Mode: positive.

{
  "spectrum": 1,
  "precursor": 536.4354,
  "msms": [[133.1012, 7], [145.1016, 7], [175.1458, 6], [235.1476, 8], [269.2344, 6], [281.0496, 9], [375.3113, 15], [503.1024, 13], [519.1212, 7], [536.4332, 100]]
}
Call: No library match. Formula: undetermined. Low-mass fragments fit 145.1016 C11H13+, 133.1012 C10H13+. It comes off at 9.7 min.

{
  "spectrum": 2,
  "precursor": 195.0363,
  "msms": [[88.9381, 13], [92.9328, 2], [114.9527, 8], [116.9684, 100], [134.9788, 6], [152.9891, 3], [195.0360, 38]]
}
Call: Likely inorganic or metal-containing ion. Confidence 0.80. It comes off at 9.7 min.

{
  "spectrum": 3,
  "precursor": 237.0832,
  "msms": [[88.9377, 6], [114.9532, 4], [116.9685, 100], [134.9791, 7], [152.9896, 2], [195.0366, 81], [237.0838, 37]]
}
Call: Likely calcium adduct ion: CaC8H21O3S+. Confidence 0.93. It comes off at 9.7 min.

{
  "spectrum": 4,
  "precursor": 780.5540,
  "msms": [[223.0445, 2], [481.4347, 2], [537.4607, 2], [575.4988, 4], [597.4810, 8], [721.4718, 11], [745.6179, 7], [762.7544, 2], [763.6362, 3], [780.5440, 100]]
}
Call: Ion formula probably C44H79NO8P+. It comes off at 9.7 min.

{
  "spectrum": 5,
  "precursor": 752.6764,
  "msms": [[479.4073, 41, "C30H55O4+"], [481.4251, 14, "C30H57O4+"], [495.4395, 12, "C31H59O4+"], [507.4402, 12, "C32H59O4+"], [509.4560, 13, "C32H61O4+"], [537.4849, 12], [551.4888, 11], [551.5108, 22], [734.7296, 30], [752.6765, 100, "precursor"]]
}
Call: Composition C46H90NO6+; not identified further. Likely class: Glycerolipids. A better scan would help confirm this. Confidence 0.95. It comes off at 9.8 min.

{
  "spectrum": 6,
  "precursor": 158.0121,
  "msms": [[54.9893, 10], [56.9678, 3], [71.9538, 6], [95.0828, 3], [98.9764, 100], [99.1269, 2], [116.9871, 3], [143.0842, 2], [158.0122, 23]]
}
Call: Likely inorganic or metal-containing ion. Confidence 0.80. It comes off at 9.8 min.

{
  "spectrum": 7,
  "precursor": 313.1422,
  "msms": [[59.0621, 3], [65.0398, 3], [91.0552, 62, "C7H7+"], [109.1001, 3], [121.0293, 11, "C7H5O2+ loss of C12H16O2"], [149.0230, 100, "C8H5O3+ loss of C11H16O"], [205.0836, 16], [239.0740, 4], [296.1835, 6], [313.1467, 6, "precursor"]]
}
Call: [M+H]+ of C19H20O4; probably Benzyl butyl phthalate, CCCCOC(=O)c1ccccc1C(=O)OCc1ccccc1 or a near isomer. Likely class: Benzene and substituted derivatives. Confidence 0.81. It comes off at 9.8 min.
Chance of each structure for C19H20O4 [M+H]+: Benzyl butyl phthalate, CCCCOC(=O)c1ccccc1C(=O)OCc1ccccc1: 0.45; none of these: 0.55

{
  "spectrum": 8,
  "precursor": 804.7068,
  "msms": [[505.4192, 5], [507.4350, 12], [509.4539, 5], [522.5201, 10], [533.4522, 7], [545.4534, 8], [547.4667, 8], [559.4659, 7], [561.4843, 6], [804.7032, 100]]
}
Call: Ion formula probably C50H94NO6+. A better scan would help confirm this. It comes off at 9.8 min.

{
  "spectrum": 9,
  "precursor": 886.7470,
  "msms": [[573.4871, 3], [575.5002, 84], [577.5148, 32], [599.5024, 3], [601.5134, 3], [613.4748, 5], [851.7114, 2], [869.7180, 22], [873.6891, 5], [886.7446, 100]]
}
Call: Ion formula probably C55H100NO7+. Another ion of the same compound would help confirm this. It comes off at 9.9 min.

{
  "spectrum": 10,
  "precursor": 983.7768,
  "msms": [[59.0626, 6], [429.3682, 10, "C24H49N2O4+"], [445.3685, 7, "C29H49O3+"], [637.4854, 6, "C41H65O5+"], [898.6974, 5, "C58H92NO6+ loss of C5H11N"], [901.7159, 17, "C61H93N2O3+ loss of C2H10O3"], [923.6828, 5], [925.7043, 4, "C59H93N2O6+ loss of C4H10"], [939.6870, 6], [983.7776, 100, "precursor"]]
}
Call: Ion formula probably C63H103N2O6+. Another ion of the same compound would help confirm this. Confidence 0.70. It comes off at 9.9 min.

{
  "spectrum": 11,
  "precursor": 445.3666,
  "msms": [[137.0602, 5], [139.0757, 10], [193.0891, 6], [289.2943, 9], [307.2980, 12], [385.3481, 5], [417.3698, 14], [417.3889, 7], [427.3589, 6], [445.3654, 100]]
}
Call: Composition C29H49O3+; not identified further. A better scan would help confirm this. It comes off at 9.9 min.

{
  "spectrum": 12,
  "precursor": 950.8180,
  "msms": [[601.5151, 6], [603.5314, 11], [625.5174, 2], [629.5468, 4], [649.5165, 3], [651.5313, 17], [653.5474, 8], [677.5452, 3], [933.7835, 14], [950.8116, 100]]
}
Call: Composition C61H108NO6+; not identified further. It comes off at 10.5 min.

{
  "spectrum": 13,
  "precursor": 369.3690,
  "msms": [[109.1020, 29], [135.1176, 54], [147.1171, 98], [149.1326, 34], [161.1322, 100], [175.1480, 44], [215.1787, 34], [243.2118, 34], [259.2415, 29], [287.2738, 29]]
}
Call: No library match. Formula: undetermined. Low-mass fragments fit 161.1322 C12H17+, 149.1326 C11H17+, 147.1171 C11H15+, 135.1176 C10H15+, 109.1020 C8H13+. It comes off at 10.6 min.

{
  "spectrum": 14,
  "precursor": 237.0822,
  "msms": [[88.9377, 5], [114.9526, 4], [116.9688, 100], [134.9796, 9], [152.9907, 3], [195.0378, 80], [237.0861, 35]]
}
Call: Likely calcium adduct ion: CaC8H21O3S+. Confidence 0.93. It comes off at 10.9 min.

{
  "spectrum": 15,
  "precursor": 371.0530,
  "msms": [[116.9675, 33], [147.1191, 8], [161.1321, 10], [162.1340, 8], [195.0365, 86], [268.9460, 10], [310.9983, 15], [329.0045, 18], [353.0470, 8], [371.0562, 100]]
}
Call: Likely metal adduct ion. A better scan would help confirm this. Confidence 0.76. It comes off at 11.1 min.

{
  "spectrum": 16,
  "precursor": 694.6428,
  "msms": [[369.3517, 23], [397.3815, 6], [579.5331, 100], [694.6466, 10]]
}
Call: Ion formula probably C47H82NO2+. The selected precursor is its M+2 isotope peak. It comes off at 11.1 min.

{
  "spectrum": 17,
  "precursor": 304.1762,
  "msms": [[69.0357, 5], [111.1179, 5, "C8H15+ loss of C6H11NO6"], [113.0598, 100, "C6H9O2+ loss of C8H17NO4"], [199.1696, 3], [287.1478, 21, "C14H23O6+ loss of NH3"], [287.2239, 3], [304.1759, 22, "precursor"]]
}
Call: [M+NH4]+ of C14H22O6, probably C=C(C)C(=O)OCCOCCOCCOC(=O)C(=C)C. Likely class: Carboxylic acids and derivatives. Confidence 0.79. It comes off at 11.2 min.
Chance of each structure for C14H22O6 [M+NH4]+: C=C(C)C(=O)OCCOCCOCCOC(=O)C(=C)C: 0.79; none of these: 0.21

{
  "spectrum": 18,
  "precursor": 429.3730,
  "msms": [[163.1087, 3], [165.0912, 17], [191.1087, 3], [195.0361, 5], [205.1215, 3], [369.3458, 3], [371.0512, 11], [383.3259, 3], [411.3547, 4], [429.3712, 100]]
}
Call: Ion formula probably C29H49O2+. A better scan would help confirm this. It comes off at 11.2 min.

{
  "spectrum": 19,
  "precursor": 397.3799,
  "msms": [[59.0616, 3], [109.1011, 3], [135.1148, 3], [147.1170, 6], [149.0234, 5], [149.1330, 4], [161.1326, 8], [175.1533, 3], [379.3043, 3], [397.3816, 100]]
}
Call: Ion formula probably C29H49+. A better scan would help confirm this. It comes off at 11.3 min.

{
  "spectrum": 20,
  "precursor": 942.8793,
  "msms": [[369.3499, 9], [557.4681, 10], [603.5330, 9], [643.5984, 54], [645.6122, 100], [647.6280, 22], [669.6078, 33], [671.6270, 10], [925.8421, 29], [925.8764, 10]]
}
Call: Ion formula probably C61H116NO5+. A better scan would help confirm this. It comes off at 11.3 min.

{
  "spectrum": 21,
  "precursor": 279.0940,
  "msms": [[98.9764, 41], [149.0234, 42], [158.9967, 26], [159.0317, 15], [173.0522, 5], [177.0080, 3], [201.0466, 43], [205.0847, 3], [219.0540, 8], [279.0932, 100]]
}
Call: Triphenylphosphine oxide, O=P(c1ccccc1)(c1ccccc1)c1ccccc1 or a close isomer (C18H15OP, [M+H]+). It comes off at 11.4 min.

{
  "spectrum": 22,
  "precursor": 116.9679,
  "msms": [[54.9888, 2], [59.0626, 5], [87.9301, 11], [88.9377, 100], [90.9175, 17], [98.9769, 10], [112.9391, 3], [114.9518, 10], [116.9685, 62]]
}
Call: Likely inorganic or metal-containing ion. Confidence 0.80. It comes off at 11.5 min.

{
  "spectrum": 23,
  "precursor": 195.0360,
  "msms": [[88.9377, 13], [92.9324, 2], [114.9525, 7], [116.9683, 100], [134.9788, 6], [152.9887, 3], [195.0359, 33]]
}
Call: Likely inorganic or metal-containing ion. Confidence 0.80. It comes off at 11.6 min.

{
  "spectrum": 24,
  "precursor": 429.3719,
  "msms": [[163.1118, 4, "C11H15O+"], [165.0908, 20, "C10H13O2+"], [177.0917, 3, "C11H13O2+"], [191.1056, 3], [195.0354, 6], [205.1229, 3, "C13H17O2+"], [219.1382, 2, "C14H19O2+"], [371.0550, 13], [383.3301, 3, "C27H43O+ loss of C2H6O"], [429.3720, 100, "precursor"]]
}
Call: Likely formula C29H48O2 ([M+H]+, ion C29H49O2+). Likely class: Prenol lipids. Confidence 0.83. It comes off at 12.1 min.
Chance of each structure for C29H48O2 [M+H]+: Cc1c(C)c2c(c(C)c1O)CCC(C)(C=CCC(C)CCCC(C)CCCC(C)C)O2: 0.25; C=C(C)C(CCC(C)CCCC(C)C)CCC1(C)CCc2c(C)c(O)c(C)c(C)c2O1: 0.03; none of these: 0.72

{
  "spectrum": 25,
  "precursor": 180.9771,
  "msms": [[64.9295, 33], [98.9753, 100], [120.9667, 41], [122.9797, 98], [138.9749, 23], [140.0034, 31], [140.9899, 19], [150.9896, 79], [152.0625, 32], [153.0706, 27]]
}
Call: Likely inorganic or metal-containing ion. Confidence 0.80. It comes off at 12.3 min.

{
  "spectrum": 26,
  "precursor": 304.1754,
  "msms": [[69.0351, 6], [111.1174, 4, "C8H15+ loss of C6H11NO6"], [113.0601, 100, "C6H9O2+ loss of C8H17NO4"], [183.9525, 2], [199.1691, 5, "C12H23O2+ loss of C2H3NO4"], [262.9815, 3], [287.1489, 16, "C14H23O6+ loss of NH3"], [304.1756, 22, "precursor"]]
}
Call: [M+NH4]+ of C14H22O6, probably C=C(C)C(=O)OCCOCCOCCOC(=O)C(=C)C. Likely class: Carboxylic acids and derivatives. Confidence 0.79. It comes off at 12.8 min.
Chance of each structure for C14H22O6 [M+NH4]+: C=C(C)C(=O)OCCOCCOCCOC(=O)C(=C)C: 0.79; none of these: 0.21

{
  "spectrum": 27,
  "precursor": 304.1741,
  "msms": [[69.0354, 7], [111.1176, 3], [113.0604, 100, "C6H9O2+ loss of C8H17NO4"], [183.9520, 2], [199.1692, 3], [262.9828, 4], [287.1487, 15, "C14H23O6+ loss of NH3"], [304.1778, 16, "precursor"]]
}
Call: [M+NH4]+ of C14H22O6, probably C=C(C)C(=O)OCCOCCOCCOC(=O)C(=C)C. Likely class: Carboxylic acids and derivatives. Confidence 0.79. It comes off at 14.1 min.
Chance of each structure for C14H22O6 [M+NH4]+: C=C(C)C(=O)OCCOCCOCCOC(=O)C(=C)C: 0.79; none of these: 0.21

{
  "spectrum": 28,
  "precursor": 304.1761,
  "msms": [[69.0353, 6], [111.1175, 2], [113.0601, 100, "C6H9O2+ loss of C8H17NO4"], [183.9525, 3], [199.1684, 3], [262.9818, 2], [287.1485, 16, "C14H23O6+ loss of NH3"], [304.1753, 19, "precursor"]]
}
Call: [M+NH4]+ of C14H22O6, probably C=C(C)C(=O)OCCOCCOCCOC(=O)C(=C)C. Likely class: Carboxylic acids and derivatives. Confidence 0.79. It comes off at 15.6 min.
Chance of each structure for C14H22O6 [M+NH4]+: C=C(C)C(=O)OCCOCCOCCOC(=O)C(=C)C: 0.79; none of these: 0.21

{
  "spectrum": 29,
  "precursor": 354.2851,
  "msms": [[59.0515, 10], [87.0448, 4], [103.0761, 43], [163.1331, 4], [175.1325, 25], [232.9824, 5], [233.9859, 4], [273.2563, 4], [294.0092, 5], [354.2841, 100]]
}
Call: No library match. Formula: undetermined. Low-mass fragments fit 163.1331 C8H19O3+, 103.0761 C5H11O2+, 87.0448 C4H7O2+. It comes off at 16.1 min.

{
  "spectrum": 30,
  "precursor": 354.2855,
  "msms": [[59.0512, 8], [103.0758, 45, "C5H11O2+"], [163.1344, 6], [175.1330, 24, "C9H19O3+ loss of C8H21NO3"], [232.9828, 10], [233.9857, 6], [271.9705, 7], [294.0054, 8], [337.2476, 9], [354.2833, 100, "precursor"]]
}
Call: Ion formula probably C17H40NO6+. A better scan would help confirm this. Confidence 0.64. It comes off at 17.3 min.
Chance of each structure for C17H36O6 [M+NH4]+: CCCCOCCOCCOCOCCOCCOCCCC: 0.22; none of these: 0.78

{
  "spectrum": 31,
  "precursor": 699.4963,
  "msms": [[579.5313, 22, "C35H72NaO4+ loss of C2HO4P"], [601.5137, 31, "C37H70NaO4+ loss of H3PO4"], [699.4916, 100, "precursor"]]
}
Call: Ion formula probably C37H73NaO8P+. A better scan would help confirm this. Confidence 0.66. It comes off at 17.7 min.

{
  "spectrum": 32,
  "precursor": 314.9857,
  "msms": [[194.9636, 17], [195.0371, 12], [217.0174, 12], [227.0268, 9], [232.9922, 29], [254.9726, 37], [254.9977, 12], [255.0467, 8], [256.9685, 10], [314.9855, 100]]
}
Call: Likely inorganic or metal-containing ion. A better scan would help confirm this. Confidence 0.78. It comes off at 17.8 min.

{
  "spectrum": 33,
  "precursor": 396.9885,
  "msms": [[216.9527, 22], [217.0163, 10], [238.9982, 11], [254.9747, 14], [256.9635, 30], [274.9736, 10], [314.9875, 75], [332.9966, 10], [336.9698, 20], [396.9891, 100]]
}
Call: Likely inorganic or metal-containing ion. Confidence 0.80. It comes off at 17.8 min.

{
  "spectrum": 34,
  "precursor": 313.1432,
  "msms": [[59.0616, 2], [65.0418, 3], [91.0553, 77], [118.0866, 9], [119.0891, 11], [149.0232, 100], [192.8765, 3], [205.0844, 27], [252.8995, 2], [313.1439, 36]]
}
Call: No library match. Formula: undetermined. Low-mass fragments fit 118.0866 C5H12NO2+, 91.0553 C7H7+. It comes off at 18.0 min.

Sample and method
Organism or sample type: Homo sapiens
Method: positive mode QTOF
Material: fasted plasma
Clinical group: bipolar disorder (type I)
Data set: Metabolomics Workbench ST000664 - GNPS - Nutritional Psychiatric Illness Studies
